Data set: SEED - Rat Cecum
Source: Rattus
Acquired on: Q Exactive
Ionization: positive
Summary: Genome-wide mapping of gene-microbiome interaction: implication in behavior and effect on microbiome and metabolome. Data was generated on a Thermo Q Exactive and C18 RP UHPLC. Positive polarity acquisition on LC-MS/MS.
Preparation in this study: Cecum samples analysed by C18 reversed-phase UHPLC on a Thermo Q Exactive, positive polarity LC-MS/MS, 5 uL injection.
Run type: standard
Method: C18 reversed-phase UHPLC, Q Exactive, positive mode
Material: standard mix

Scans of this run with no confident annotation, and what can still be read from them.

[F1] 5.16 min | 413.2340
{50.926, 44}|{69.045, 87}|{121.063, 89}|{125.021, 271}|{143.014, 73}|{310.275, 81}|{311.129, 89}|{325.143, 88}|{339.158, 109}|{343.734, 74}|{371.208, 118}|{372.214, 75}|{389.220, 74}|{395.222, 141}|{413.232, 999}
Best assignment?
Losses from the precursor: H2O to 395.222. Fragments with one fitting formula: 69.045 C3H5N2+.

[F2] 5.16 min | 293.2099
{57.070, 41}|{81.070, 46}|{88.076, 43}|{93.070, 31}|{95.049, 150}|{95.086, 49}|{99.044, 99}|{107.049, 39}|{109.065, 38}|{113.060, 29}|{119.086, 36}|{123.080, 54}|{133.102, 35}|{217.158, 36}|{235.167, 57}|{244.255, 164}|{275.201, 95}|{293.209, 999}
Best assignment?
Losses from the precursor: H2O to 275.201. Fragments with one fitting formula: 119.086 C9H11+, 113.060 C6H9O2+, 109.065 C7H9O+, 107.049 C7H7O+, 99.044 C5H7O2+, 95.086 C7H11+, 95.049 C6H7O+, 93.070 C7H9+, 88.076 C4H10NO+, 81.070 C6H9+, 57.070 C4H9+.

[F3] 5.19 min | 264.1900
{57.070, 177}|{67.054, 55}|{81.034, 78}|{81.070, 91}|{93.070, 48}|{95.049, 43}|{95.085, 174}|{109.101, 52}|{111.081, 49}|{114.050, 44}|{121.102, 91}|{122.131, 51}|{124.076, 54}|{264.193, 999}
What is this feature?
Fragments with one fitting formula: 57.070 C4H9+.

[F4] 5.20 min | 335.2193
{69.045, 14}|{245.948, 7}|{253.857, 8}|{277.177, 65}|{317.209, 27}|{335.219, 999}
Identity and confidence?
Losses from the precursor: H2O to 317.209. Ranked ion formulas (unconfirmed): C16H27N6O2+ (76% of fragment height); C15H31N2O6+ (76% of fragment height); C18H32NaO4+ (60% of fragment height). The first would be C16H26N6O2 as [M+H]+. Assuming C16H27N6O2+: fragment formulas: 317.209 C16H25N6O+, 277.177 C13H21N6O+, 69.045 C3H5N2+.

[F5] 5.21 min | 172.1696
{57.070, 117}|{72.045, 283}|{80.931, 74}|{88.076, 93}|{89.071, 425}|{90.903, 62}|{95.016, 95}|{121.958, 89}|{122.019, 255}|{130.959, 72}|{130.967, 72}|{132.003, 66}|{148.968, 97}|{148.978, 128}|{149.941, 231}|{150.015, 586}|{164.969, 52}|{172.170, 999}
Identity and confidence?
Ion C10H22NO+, likely [M+H]+ of C10H21NO; structure open.

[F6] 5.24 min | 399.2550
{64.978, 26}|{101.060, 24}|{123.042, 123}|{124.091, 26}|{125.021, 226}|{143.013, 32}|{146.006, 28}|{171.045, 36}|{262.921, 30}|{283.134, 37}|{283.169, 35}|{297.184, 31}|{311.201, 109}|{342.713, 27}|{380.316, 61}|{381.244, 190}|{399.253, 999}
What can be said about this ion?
Losses from the precursor: H2O to 381.244. Fragments with one fitting formula: 101.060 C5H9O2+.

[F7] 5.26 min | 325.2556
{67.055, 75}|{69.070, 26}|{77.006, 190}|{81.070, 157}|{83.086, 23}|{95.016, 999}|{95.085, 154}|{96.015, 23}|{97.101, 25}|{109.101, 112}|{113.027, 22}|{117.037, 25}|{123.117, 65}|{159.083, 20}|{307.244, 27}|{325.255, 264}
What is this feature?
Fragments with one fitting formula: 123.117 C9H15+, 109.101 C8H13+, 95.085 C7H11+, 81.070 C6H9+, 67.055 C5H7+.

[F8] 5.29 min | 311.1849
{57.070, 134} (C4H9+)|{95.016, 36}|{111.044, 41} (C6H7O2+)|{153.055, 121} (C8H9O3+)|{181.050, 41} (C9H9O4+)|{191.107, 61} (C12H15O2+)|{209.117, 999} (C12H17O3+)|{210.121, 114}|{237.112, 829} (C13H17O4+)|{238.116, 83}|{255.122, 139} (C13H19O5+)|{293.174, 70} (C17H25O4+)
Which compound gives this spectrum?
Ion C17H27O5+, likely [M+H]+ of C17H26O5; structure open. Confidence 0.82.

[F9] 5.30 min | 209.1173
{57.070, 301} (C4H9+)|{67.055, 66} (C5H7+)|{69.070, 105} (C5H9+)|{81.034, 73} (C5H5O+)|{81.070, 92} (C6H9+)|{83.049, 85} (C5H7O+)|{97.065, 56} (C6H9O+)|{111.045, 232} (C6H7O2+)|{113.060, 99} (C6H9O2+)|{121.102, 78} (C9H13+)|{125.060, 56} (C7H9O2+)|{135.080, 216} (C9H11O+)|{149.096, 78} (C10H13O+)|{153.055, 279} (C8H9O3+)|{163.112, 91} (C11H15O+)|{181.121, 187}|{191.107, 122} (C12H15O2+)|{209.118, 999} (precursor)
Annotation?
Ion formula C12H17O3+; adduct and structure open. A better scan would help confirm this. Confidence 0.92.

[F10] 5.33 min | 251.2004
{57.070, 359} (C4H9+)|{71.086, 53} (C5H11+)|{79.054, 43} (C6H7+)|{81.034, 232} (C5H5O+)|{81.070, 105} (C6H9+)|{95.086, 71} (C7H11+)|{98.984, 999}|{107.086, 74} (C8H11+)|{109.102, 102} (C8H13+)|{119.086, 77} (C9H11+)|{121.102, 100} (C9H13+)|{123.118, 58} (C9H15+)|{127.112, 196} (C8H15O+)|{135.118, 57} (C10H15+)|{147.117, 55} (C11H15+)|{191.178, 52}|{233.190, 103} (C16H25O+)|{251.200, 591} (precursor)
What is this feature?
Ion formula C16H27O2+; adduct and structure open. Confidence 1.00.

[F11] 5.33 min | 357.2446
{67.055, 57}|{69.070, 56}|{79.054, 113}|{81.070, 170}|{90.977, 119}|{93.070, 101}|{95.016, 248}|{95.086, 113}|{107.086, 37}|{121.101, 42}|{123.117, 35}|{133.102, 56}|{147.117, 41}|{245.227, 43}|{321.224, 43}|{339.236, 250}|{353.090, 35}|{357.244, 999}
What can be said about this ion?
Losses from the precursor: 2 H2O to 321.224. Fragments with one fitting formula: 147.117 C11H15+, 133.102 C10H13+, 123.117 C9H15+, 121.101 C9H13+, 107.086 C8H11+, 95.086 C7H11+, 93.070 C7H9+, 81.070 C6H9+, 79.054 C6H7+, 69.070 C5H9+, 67.055 C5H7+. Ranked ion formulas (unconfirmed): C20H37O3S+ (83% of fragment height).

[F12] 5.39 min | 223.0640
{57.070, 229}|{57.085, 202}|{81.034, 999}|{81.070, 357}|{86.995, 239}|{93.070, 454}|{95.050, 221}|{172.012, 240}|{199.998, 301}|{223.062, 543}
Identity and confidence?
Fragments with one fitting formula: 95.050 C6H7O+, 93.070 C7H9+, 81.070 C6H9+, 81.034 C5H5O+, 57.070 C4H9+.

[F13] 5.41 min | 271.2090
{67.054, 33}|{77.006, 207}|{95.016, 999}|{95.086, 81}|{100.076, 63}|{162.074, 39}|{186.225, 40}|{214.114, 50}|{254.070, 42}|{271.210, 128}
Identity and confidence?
Fragments with one fitting formula: 95.086 C7H11+.

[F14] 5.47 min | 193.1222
{56.965, 19}|{57.070, 378} (C4H9+)|{58.066, 207}|{67.055, 21}|{84.960, 28}|{95.086, 39} (C7H11+)|{107.085, 24}|{109.065, 40} (C7H9O+)|{109.101, 48} (C8H13+)|{123.116, 22}|{133.065, 33} (C9H9O+)|{135.044, 727} (C8H7O2+)|{137.060, 356} (C8H9O2+)|{137.096, 21}|{171.014, 138}|{175.149, 21}|{189.928, 23}|{193.122, 999} (precursor)
What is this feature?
Ion C12H17O2+, likely [M+H]+ of C12H16O2; structure open. Confidence 0.86.

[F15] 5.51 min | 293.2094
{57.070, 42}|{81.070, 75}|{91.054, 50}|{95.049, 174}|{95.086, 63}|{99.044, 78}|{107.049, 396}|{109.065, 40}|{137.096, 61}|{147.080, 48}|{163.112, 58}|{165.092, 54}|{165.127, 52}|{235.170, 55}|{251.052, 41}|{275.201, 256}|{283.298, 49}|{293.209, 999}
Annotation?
Fragments with one fitting formula: 137.096 C9H13O+, 109.065 C7H9O+, 107.049 C7H7O+, 99.044 C5H7O2+, 95.086 C7H11+, 95.049 C6H7O+, 91.054 C7H7+, 81.070 C6H9+, 57.070 C4H9+. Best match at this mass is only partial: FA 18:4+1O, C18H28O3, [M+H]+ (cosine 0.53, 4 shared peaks).

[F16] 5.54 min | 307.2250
{75.026, 29}|{77.042, 88}|{79.021, 37}|{93.037, 100}|{109.043, 17}|{171.014, 114}|{239.113, 29}|{249.182, 828} (C14H26NaO2+)|{250.187, 39}|{285.074, 45}|{307.224, 999} (precursor)
Which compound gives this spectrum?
Ion formula probably C17H32NaO3+. Another ion of the same compound would help confirm this. Confidence 0.78.

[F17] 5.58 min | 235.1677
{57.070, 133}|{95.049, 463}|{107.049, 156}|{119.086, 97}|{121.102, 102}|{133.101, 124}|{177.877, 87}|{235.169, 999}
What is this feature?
Fragments with one fitting formula: 133.101 C10H13+, 121.102 C9H13+, 119.086 C9H11+, 107.049 C7H7O+, 95.049 C6H7O+, 57.070 C4H9+.

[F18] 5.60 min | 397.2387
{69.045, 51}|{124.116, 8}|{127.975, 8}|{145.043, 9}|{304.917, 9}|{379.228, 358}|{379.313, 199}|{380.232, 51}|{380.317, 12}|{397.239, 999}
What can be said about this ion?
Losses from the precursor: H2O to 379.228. Fragments with one fitting formula: 69.045 C3H5N2+.

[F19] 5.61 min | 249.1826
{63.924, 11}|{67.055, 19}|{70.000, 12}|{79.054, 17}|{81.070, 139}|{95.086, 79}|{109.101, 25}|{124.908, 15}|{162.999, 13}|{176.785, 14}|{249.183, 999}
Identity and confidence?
Fragments with one fitting formula: 109.101 C8H13+, 95.086 C7H11+, 81.070 C6H9+, 67.055 C5H7+.

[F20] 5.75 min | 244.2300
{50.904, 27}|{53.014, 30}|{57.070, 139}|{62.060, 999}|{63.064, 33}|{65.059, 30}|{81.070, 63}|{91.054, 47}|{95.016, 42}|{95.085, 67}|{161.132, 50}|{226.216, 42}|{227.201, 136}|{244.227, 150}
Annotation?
No confident match or formula.

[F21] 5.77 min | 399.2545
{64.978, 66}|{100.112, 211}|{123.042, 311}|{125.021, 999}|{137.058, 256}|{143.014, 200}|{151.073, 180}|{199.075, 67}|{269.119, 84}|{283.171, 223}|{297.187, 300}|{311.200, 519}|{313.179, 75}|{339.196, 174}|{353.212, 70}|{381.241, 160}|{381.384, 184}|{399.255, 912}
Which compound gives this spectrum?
Ion formula probably C25H35O4+.

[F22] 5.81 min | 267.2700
{55.055, 164} (C4H7+)|{57.070, 499} (C4H9+)|{67.055, 193} (C5H7+)|{69.070, 233} (C5H9+)|{71.086, 480} (C5H11+)|{77.042, 175}|{79.022, 144}|{81.070, 588} (C6H9+)|{83.086, 499} (C6H11+)|{85.101, 196} (C6H13+)|{93.037, 181}|{95.016, 171}|{95.086, 999} (C7H11+)|{97.102, 150} (C7H13+)|{109.101, 617} (C8H13+)|{111.117, 210} (C8H15+)|{123.117, 281} (C9H15+)|{267.270, 216} (precursor)
Annotation?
Ion formula C18H35O+; adduct and structure open. Class: Fatty Acyls. Confidence 1.00.

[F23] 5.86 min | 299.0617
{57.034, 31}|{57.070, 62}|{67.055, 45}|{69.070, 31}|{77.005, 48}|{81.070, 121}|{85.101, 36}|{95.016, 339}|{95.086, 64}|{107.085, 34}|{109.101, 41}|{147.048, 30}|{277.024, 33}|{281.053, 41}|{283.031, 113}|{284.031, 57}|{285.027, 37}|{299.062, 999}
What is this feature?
Fragments with one fitting formula: 95.086 C7H11+, 85.101 C6H13+, 81.070 C6H9+, 69.070 C5H9+, 67.055 C5H7+, 57.070 C4H9+, 57.034 C3H5O+. Ranked ion formulas (unconfirmed): C13H16ClN2O2S+ (71% of fragment height); C12H16N2O3PS+ (71% of fragment height).

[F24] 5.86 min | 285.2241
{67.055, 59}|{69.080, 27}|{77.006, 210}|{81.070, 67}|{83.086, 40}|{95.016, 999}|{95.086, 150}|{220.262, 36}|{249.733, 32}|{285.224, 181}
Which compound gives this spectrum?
Fragments with one fitting formula: 95.086 C7H11+, 81.070 C6H9+, 67.055 C5H7+.

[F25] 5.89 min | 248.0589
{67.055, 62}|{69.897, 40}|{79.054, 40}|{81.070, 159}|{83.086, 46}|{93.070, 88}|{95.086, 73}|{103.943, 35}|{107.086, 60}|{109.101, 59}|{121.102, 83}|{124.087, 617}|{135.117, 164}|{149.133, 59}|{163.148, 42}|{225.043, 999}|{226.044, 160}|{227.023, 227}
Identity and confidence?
Fragments with one fitting formula: 109.101 C8H13+, 107.086 C8H11+, 95.086 C7H11+, 93.070 C7H9+, 81.070 C6H9+, 67.055 C5H7+.
